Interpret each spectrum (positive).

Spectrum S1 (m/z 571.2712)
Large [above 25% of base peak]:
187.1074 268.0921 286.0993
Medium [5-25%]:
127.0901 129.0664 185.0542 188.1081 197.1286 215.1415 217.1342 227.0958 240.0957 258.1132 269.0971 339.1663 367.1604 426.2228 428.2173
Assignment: C24H39N6O10+; most likely C24H38N6O10 as [M+H]+. No structure assigned. A better scan would help confirm this. Confidence 0.78. tR 1.4 min.
Annotated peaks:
- m/z 428.2173 C23H30N3O5+ (CH9N3O5 lost)
- m/z 426.2228 C20H32N3O7+ (C4H7N3O3 lost)
- m/z 339.1663 C15H23N4O5+
- m/z 268.0921 C11H14N3O5+
- m/z 240.0957 C10H14N3O4+
- m/z 227.0958 C5H15N4O6+
- m/z 217.1342 C13H17N2O+
- m/z 215.1415 C15H19O+
- m/z 197.1286 C10H17N2O2+
- m/z 187.1074 C8H15N2O3+
- m/z 185.0542 C7H9N2O4+
- m/z 129.0664 C5H9N2O2+

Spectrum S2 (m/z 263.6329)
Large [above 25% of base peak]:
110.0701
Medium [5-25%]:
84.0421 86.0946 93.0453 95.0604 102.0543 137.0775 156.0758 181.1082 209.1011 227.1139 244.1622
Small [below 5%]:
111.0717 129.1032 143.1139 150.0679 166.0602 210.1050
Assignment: No formula scored well. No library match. tR 0.8 min.

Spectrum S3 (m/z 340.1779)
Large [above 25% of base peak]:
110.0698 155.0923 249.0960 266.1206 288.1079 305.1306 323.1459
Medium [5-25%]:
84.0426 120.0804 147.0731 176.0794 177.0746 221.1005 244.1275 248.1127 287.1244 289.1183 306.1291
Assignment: Likely metal adduct ion. Confidence 0.62. tR 1.1 min.

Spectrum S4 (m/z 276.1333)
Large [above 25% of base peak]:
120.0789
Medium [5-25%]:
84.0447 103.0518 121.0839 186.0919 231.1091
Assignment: Best ion formula, uncertain: C14H18N3O3+. This ion alone may not settle the call. Confidence 0.80. tR 1.4 min.
Annotated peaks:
- m/z 120.0789 C8H10N+ (C6H8N2O3 lost)
- m/z 84.0447 C4H6NO+ (C10H12N2O2 lost)

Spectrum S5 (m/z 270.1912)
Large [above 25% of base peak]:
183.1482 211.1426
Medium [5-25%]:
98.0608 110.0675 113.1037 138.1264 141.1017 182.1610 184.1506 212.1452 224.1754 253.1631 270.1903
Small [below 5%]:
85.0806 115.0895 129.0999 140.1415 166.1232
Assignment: Tentatively cyclo(L-Leu-Arg), CC(C)CC1NC(=O)C(CCCNC(=N)N)NC1=O or a related isomer (C12H23N5O2, [M+H]+). Class: Carboxylic acids and derivatives. Confidence 0.50. tR 1.0 min.
Structure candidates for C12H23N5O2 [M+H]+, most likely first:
- cyclo(L-Leu-Arg), CC(C)CC1NC(=O)C(CCCNC(=N)N)NC1=O 36%
- CCC(C)C1NC(=O)C(CCCNC(=N)N)NC1=O (in silico) 8%
- other 56%
Annotated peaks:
- m/z 270.1903 C12H24N5O2+ precursor
- m/z 253.1631 C12H21N4O2+ (NH3 lost)
- m/z 211.1426 C11H19N2O2+ (CH5N3 lost)
- m/z 183.1482 C10H19N2O+ (C2H5N3O lost)
- m/z 141.1017 C7H13N2O+ (C5H11N3O lost)
- m/z 138.1264 C9H16N+ (C3H8N4O2 lost)
- m/z 98.0608 C5H8NO+ (C7H16N4O lost)

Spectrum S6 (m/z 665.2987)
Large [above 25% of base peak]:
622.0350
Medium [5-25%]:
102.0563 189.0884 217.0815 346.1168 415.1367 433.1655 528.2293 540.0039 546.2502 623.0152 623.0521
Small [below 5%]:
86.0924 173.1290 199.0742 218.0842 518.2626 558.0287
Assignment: Best ion formula, uncertain: C26H45N6O14+. A better scan would help confirm this. Some main peaks are unassigned, so the spectrum may be mixed. tR 1.3 min.

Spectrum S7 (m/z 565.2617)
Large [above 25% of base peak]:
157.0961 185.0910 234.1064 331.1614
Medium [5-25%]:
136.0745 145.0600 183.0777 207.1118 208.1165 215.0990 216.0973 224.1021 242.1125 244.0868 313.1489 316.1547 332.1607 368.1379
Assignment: C25H37N6O9+; most likely C25H36N6O9 as [M+H]+. No structure assigned. Class: Polypeptides. Confidence 0.82. tR 1.4 min.
Structure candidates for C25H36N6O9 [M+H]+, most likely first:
- CC(N)C(=O)NC(Cc1ccc(O)cc1)C(=O)N1CCCC1C(=O)NC(CO)C(=O)NCC(=O)NC(C)C(=O)O (in silico) 11%
- other 89%
Annotated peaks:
- m/z 368.1379 C11H22N5O9+ (C14H15N lost)
- m/z 316.1547 C18H22NO4+
- m/z 242.1125 C10H16N3O4+
- m/z 234.1064 C8H16N3O5+
- m/z 224.1021 C10H14N3O3+
- m/z 216.0973 C8H14N3O4+
- m/z 215.0990 C4H15N4O6+
- m/z 207.1118 C11H15N2O2+
- m/z 185.0910 C8H13N2O3+
- m/z 157.0961 C7H13N2O2+
- m/z 145.0600 C5H9N2O3+
- m/z 136.0745 C8H10NO+

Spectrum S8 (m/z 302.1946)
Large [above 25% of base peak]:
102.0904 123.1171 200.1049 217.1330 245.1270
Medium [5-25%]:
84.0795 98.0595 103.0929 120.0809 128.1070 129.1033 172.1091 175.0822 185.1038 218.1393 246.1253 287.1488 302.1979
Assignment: Composition C15H28NO5+; not identified further. A better scan would help confirm this. Confidence 0.98. tR 1.0 min.
Annotated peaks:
- m/z 302.1979 C15H28NO5+ precursor
- m/z 200.1049 C13H14NO+ (C2H14O4 lost)
- m/z 128.1070 C7H14NO+ (C8H14O4 lost)
- m/z 123.1171 C9H15+ (C6H13NO5 lost)
- m/z 120.0809 C8H10N+ (C7H18O5 lost)
- m/z 102.0904 C5H12NO+
- m/z 98.0595 C5H8NO+
- m/z 84.0795 C5H10N+

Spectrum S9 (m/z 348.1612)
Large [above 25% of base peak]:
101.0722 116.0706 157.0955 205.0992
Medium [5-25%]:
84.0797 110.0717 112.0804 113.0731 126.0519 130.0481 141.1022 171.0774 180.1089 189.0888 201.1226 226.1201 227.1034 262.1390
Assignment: Best ion formula, uncertain: C14H26N3O5S+. A better scan would help confirm this. Confidence 0.65. tR 1.0 min.
Structure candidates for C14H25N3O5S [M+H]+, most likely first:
- Thr-Met-Pro, CSCCC(NC(=O)C(N)C(C)O)C(=O)N1CCCC1C(=O)O 31%
- other 69%
Annotated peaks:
- m/z 262.1390 C10H20N3O5+ (C4H6S lost)
- m/z 227.1034 C7H19N2O4S+ (C7H7NO lost)
- m/z 226.1201 C7H20N3O3S+ (C7H6O2 lost)
- m/z 205.0992 C8H17N2O2S+ (C6H9NO3 lost)
- m/z 201.1226 C9H17N2O3+ (C5H9NO2S lost)
- m/z 189.0888 C12H13O2+ (C2H13N3O3S lost)
- m/z 157.0955 C7H13N2O2+ (C7H13NO3S lost)
- m/z 141.1022 C7H13N2O+
- m/z 130.0481 C5H8NO3+
- m/z 116.0706 C5H10NO2+
- m/z 84.0797 C5H10N+

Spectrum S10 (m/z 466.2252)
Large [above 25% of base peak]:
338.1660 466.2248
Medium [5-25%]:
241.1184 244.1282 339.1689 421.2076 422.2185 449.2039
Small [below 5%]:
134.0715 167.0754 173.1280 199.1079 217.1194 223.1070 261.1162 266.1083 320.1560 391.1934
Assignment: C19H33N5NaO7+; most likely C19H33N5O7 as [M+Na]+. No structure assigned. A better scan would help confirm this. Confidence 0.92. tR 1.5 min.
Annotated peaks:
- m/z 466.2248 C19H33N5NaO7+ precursor
- m/z 391.1934 C17H28N4NaO5+ (C2H5NO2 lost)

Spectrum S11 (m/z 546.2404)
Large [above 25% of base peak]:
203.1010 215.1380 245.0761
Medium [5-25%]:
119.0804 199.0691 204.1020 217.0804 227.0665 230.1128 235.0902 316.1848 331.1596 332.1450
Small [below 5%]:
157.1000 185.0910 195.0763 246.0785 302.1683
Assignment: C22H36N5O11+; most likely C22H35N5O11 as [M+H]+. No structure assigned. Confidence 0.89. tR 0.9 min.
Structure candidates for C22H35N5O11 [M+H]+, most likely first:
- CC(C)C(NC(=O)C(CCC(=O)O)NC(=O)C(N)CC(=O)O)C(=O)N1CCCC1C(=O)NC(CO)C(=O)O (in silico) 13%
- CC(C)C(NC(=O)C(CC(=O)O)NC(=O)C(N)CCC(=O)O)C(=O)N1CCCC1C(=O)NC(CO)C(=O)O (in silico) 4%
- other 83%
Annotated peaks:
- m/z 316.1848 C14H26N3O5+
- m/z 302.1683 C13H24N3O5+
- m/z 245.0761 C9H13N2O6+
- m/z 235.0902 C8H15N2O6+
- m/z 230.1128 C9H16N3O4+
- m/z 227.0665 C9H11N2O5+
- m/z 217.0804 C8H13N2O5+
- m/z 215.1380 C10H19N2O3+
- m/z 203.1010 C8H15N2O4+
- m/z 199.0691 C8H11N2O4+
- m/z 195.0763 C9H11N2O3+
- m/z 185.0910 C8H13N2O3+
- m/z 157.1000 C12H13+
- m/z 119.0804 C4H11N2O2+

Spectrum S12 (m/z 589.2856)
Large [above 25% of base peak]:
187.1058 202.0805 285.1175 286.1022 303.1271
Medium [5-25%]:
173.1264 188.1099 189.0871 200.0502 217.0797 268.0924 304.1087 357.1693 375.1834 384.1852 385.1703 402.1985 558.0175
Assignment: Best ion formula, uncertain: C24H41N6O11+. Confidence 0.55. tR 1.0 min.
Annotated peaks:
- m/z 286.1022 C11H16N3O6+
- m/z 268.0924 C11H14N3O5+
- m/z 217.0797 C8H13N2O5+
- m/z 202.0805 C7H12N3O4+
- m/z 200.0502 C3H10N3O7+
- m/z 187.1058 C8H15N2O3+
- m/z 173.1264 C8H17N2O2+

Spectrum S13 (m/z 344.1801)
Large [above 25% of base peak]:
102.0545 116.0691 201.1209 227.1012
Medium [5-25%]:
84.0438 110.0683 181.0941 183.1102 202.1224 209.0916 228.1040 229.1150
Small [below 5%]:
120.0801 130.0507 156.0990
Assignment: Tentatively Glu-Val-Pro, CC(C)C(NC(=O)C(N)CCC(=O)O)C(=O)N1CCCC1C(=O)O or a related isomer (C15H25N3O6, [M+H]+). Class: Carboxylic acids and derivatives. Confidence 0.54. tR 0.6 min.
Structure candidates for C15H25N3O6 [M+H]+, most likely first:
- Glu-Val-Pro, CC(C)C(NC(=O)C(N)CCC(=O)O)C(=O)N1CCCC1C(=O)O 54%
- other 46%
Annotated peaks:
- m/z 229.1150 C10H17N2O4+ (C5H9NO2 lost)
- m/z 227.1012 C10H15N2O4+ (C5H11NO2 lost)
- m/z 209.0916 C10H13N2O3+ (C5H13NO3 lost)
- m/z 201.1209 C9H17N2O3+ (C6H9NO3 lost)
- m/z 183.1102 C9H15N2O2+ (C6H11NO4 lost)
- m/z 120.0801 C8H10N+
- m/z 116.0691 C5H10NO2+
- m/z 102.0545 C4H8NO2+
- m/z 84.0438 C4H6NO+

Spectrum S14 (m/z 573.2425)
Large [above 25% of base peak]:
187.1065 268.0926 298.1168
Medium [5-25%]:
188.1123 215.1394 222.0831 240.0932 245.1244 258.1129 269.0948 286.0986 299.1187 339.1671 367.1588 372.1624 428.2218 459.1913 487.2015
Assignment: Tentatively Cyclo(S-Phe-S-Gln), NC(=O)CCC1NC(=O)C(Cc2ccccc2)NC1=O or a related isomer (C14H17N3O3, [2M+Na]+). Class: Carboxylic acids and derivatives. This ion alone may not settle the call. Confidence 0.60. tR 1.4 min.
Annotated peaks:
- m/z 487.2015 C24H28N6NaO4+ (C4H6O2 lost)
- m/z 286.0986 C9H17N3NaO6+
- m/z 187.1065 C8H15N2O3+

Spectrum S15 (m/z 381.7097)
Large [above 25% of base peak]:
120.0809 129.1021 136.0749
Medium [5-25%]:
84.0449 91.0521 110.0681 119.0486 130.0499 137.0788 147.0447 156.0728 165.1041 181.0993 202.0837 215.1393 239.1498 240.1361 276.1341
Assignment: By mass alone: 120.0809 C8H10N+, 84.0449 C4H6NO+. Commonly read as 120.0809 (phenylalanine immonium), though other structures fit. No formula scored well. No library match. tR 0.8 min.

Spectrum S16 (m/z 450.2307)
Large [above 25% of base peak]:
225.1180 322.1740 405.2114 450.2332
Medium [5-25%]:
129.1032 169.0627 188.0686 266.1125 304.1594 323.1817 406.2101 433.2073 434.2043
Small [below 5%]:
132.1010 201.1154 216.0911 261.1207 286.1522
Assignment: C19H33N5NaO6+; most likely C19H33N5O6 as [M+Na]+. No structure assigned. Class: Polypeptides. A better scan would help confirm this. Confidence 0.92. tR 1.1 min.
Structure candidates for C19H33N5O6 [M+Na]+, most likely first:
- CC(C)CC(NC(=O)C(C)N)C(=O)N1CCCC1C(=O)NC(CCC(N)=O)C(=O)O (in silico) 12%
- CCC(C)C(NC(=O)C(C)N)C(=O)N1CCCC1C(=O)NC(CCC(N)=O)C(=O)O (in silico) 4%
- other 84%
Annotated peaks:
- m/z 450.2332 C19H33N5NaO6+ precursor
- m/z 405.2114 C18H30N4NaO5+ (CH3NO lost)
- m/z 266.1125 C12H16N3O4+ (C7H17N2NaO2 lost)
- m/z 132.1010 C6H14NO2+

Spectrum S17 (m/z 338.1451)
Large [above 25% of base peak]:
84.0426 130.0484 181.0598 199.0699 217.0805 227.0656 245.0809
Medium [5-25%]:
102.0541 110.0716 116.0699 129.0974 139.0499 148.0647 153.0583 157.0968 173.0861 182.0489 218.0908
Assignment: By mass alone: 116.0699 C5H10NO2+, 102.0541 C4H8NO2+. No formula scored well. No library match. tR 1.5 min.

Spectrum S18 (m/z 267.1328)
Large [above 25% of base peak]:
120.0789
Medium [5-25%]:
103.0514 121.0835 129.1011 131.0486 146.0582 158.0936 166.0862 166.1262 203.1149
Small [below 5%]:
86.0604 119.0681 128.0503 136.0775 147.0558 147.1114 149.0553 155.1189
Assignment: Best ion formula, uncertain: C13H19N2O4+. Class: Carboxylic acids and derivatives. Confidence 0.60. tR 1.0 min.
Annotated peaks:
- m/z 203.1149 C12H15N2O+ (CH2O2 + H2O lost)
- m/z 166.0862 C9H12NO2+ (C4H7NO2 lost)
- m/z 149.0553 C4H9N2O4+ (C9H10 lost)
- m/z 146.0582 C9H8NO+ (C4H11NO3 lost)
- m/z 131.0486 C9H7O+ (C4H12N2O3 lost)
- m/z 129.1011 C6H13N2O+ (C7H6O3 lost)
- m/z 120.0789 C8H10N+ (C5H9NO4 lost)
- m/z 86.0604 C4H8NO+ (C9H11NO3 lost)

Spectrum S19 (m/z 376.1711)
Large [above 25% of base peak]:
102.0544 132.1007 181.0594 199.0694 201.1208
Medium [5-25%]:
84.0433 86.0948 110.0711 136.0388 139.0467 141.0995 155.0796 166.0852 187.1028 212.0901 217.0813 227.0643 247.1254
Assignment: Tentatively Glu-Asp-Leu, CC(C)CC(NC(=O)C(CC(=O)O)NC(=O)C(N)CCC(=O)O)C(=O)O or a related isomer (C15H25N3O8, [M+H]+). Class: Polypeptides. Confidence 0.50. tR 0.9 min.
Structure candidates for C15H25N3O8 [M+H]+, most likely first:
- Glu-Asp-Leu, CC(C)CC(NC(=O)C(CC(=O)O)NC(=O)C(N)CCC(=O)O)C(=O)O 18%
- Glu-Asp-Ile, CCC(C)C(NC(=O)C(CC(=O)O)NC(=O)C(N)CCC(=O)O)C(=O)O 8%
- other 74%
Annotated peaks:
- m/z 247.1254 C10H19N2O5+ (C5H7NO3 lost)
- m/z 227.0643 C9H11N2O5+ (C6H15NO3 lost)
- m/z 217.0813 C8H13N2O5+ (C7H13NO3 lost)
- m/z 212.0901 C10H14NO4+ (C5H12N2O4 lost)
- m/z 201.1208 C9H17N2O3+ (C6H9NO5 lost)
- m/z 199.0694 C8H11N2O4+ (C7H15NO4 lost)
- m/z 181.0594 C8H9N2O3+ (C7H17NO5 lost)
- m/z 166.0852 C9H12NO2+
- m/z 155.0796 C7H11N2O2+
- m/z 136.0388 C7H6NO2+
- m/z 132.1007 C6H14NO2+
- m/z 110.0711 C5H8N3+
- m/z 102.0544 C4H8NO2+
- m/z 86.0948 C5H12N+
- m/z 84.0433 C4H6NO+

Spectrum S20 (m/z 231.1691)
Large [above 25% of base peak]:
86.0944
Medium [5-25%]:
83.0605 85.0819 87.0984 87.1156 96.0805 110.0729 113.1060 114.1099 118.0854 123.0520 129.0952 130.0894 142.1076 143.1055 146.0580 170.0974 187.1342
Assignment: C11H23N2O3+; most likely C11H22N2O3 as [M+H]+. No structure assigned. Some main peaks are unassigned, so the spectrum may be mixed. tR 0.8 min.

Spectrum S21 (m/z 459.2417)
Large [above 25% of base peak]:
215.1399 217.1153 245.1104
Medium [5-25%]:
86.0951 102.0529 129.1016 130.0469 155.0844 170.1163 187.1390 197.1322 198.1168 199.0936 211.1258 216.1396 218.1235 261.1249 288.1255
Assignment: C20H35N4O8+; most likely C20H34N4O8 as [M+H]+. No structure assigned. Class: Polypeptides. A better scan would help confirm this. Confidence 0.89. tR 1.7 min.
Structure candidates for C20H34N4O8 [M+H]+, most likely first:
- CCC(C)C(NC(=O)C(N)CCC(=O)O)C(=O)N1CCCC1C(=O)NC(C(=O)O)C(C)O (in silico) 7%
- CC(C)CC(NC(=O)C(N)CCC(=O)O)C(=O)N1CCCC1C(=O)NC(C(=O)O)C(C)O (in silico) 5%
- other 88%
Annotated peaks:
- m/z 245.1104 C10H17N2O5+
- m/z 217.1153 C9H17N2O4+
- m/z 211.1258 C7H19N2O5+
- m/z 197.1322 C15H17+
- m/z 170.1163 C9H16NO2+
- m/z 155.0844 C12H11+
- m/z 129.1016 C6H13N2O+
- m/z 86.0951 C5H12N+

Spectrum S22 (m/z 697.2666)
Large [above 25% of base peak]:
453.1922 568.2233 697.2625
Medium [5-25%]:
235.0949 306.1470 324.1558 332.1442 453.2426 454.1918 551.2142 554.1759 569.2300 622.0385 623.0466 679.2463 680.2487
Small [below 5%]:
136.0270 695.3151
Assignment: C27H42N6NaO14+; most likely C27H42N6O14 as [M+Na]+. No structure assigned. Class: Polypeptides. This ion alone may not settle the call. Confidence 0.87. tR 1.6 min.
Annotated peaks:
- m/z 697.2625 C27H42N6NaO14+ precursor
- m/z 679.2463 C27H40N6NaO13+ (H2O lost)

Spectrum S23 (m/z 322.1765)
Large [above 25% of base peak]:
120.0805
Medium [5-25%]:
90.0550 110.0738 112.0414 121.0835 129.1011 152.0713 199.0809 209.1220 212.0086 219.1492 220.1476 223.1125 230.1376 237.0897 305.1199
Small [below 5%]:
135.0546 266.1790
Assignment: C16H24N3O4+; most likely C16H23N3O4 as [M+H]+. No structure assigned. Confidence 0.89. tR 1.4 min.
Structure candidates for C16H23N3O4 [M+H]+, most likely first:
- Phe-Val-Gly, CC(C)C(NC(=O)C(N)Cc1ccccc1)C(=O)NCC(=O)O 6%
- Phe-Gly-Val, CC(C)C(NC(=O)CNC(=O)C(N)Cc1ccccc1)C(=O)O 4%
- other 90%
Annotated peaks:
- m/z 230.1376 C11H20NO4+ (C5H4N2 lost)
- m/z 219.1492 C13H19N2O+ (C3H5NO3 lost)
- m/z 135.0546 C7H7N2O+ (C9H17NO3 lost)
- m/z 129.1011 C6H13N2O+ (C10H11NO3 lost)
- m/z 120.0805 C8H10N+
- m/z 90.0550 C3H8NO2+

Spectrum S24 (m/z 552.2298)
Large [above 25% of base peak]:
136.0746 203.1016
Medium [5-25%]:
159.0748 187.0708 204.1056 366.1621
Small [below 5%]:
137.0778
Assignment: Tentatively CC(NC(=O)C(N)CC(=O)O)C(=O)NC(Cc1ccc(O)cc1)C(=O)N1CCCC1C(=O)NC(CO)C(=O)O or a related isomer (C24H33N5O10, [M+H]+). Class: Polypeptides. Confidence 0.55. tR 1.1 min.
Structure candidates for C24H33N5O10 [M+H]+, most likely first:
- CC(NC(=O)C(N)CC(=O)O)C(=O)NC(Cc1ccc(O)cc1)C(=O)N1CCCC1C(=O)NC(CO)C(=O)O 55%
- other 45%
Annotated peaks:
- m/z 203.1016 C8H15N2O4+
- m/z 187.0708 C7H11N2O4+
- m/z 159.0748 C6H11N2O3+
- m/z 136.0746 C8H10NO+

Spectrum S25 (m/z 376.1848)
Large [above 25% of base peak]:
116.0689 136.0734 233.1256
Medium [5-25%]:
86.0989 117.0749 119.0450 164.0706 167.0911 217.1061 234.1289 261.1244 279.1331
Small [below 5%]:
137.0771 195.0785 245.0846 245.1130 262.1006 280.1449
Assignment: Tentatively Pro-Tyr-Pro, O=C(NC(Cc1ccc(O)cc1)C(=O)N1CCCC1C(=O)O)C1CCCN1 or a related isomer (C19H25N3O5, [M+H]+). Confidence 0.61. tR 1.5 min.
Structure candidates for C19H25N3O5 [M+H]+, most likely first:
- Pro-Tyr-Pro, O=C(NC(Cc1ccc(O)cc1)C(=O)N1CCCC1C(=O)O)C1CCCN1 61%
- Tyr-Pro-Pro, NC(Cc1ccc(O)cc1)C(=O)N1CCCC1C(=O)N1CCCC1C(=O)O 8%
- other 31%
Annotated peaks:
- m/z 280.1449 C17H18N3O+ (C2H8O4 lost)
- m/z 279.1331 C14H19N2O4+ (C5H7NO lost)
- m/z 245.1130 C10H17N2O5+ (C9H9N lost)
- m/z 233.1256 C13H17N2O2+ (C6H9NO3 lost)
- m/z 217.1061 C10H17O5+ (C9H9N3 lost)
- m/z 195.0785 C14H11O+ (C5H15N3O4 lost)
- m/z 167.0911 C6H15O5+
- m/z 164.0706 C9H10NO2+
- m/z 119.0450 C3H7N2O3+
- m/z 116.0689 C5H10NO2+

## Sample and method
Sample origin: Staphylococcus aureus
Acquired on: impact
Method: positive polarity, MS2
Medium: RPMI + 10% LB
Time: 0.75 h
Strain: D712
Project: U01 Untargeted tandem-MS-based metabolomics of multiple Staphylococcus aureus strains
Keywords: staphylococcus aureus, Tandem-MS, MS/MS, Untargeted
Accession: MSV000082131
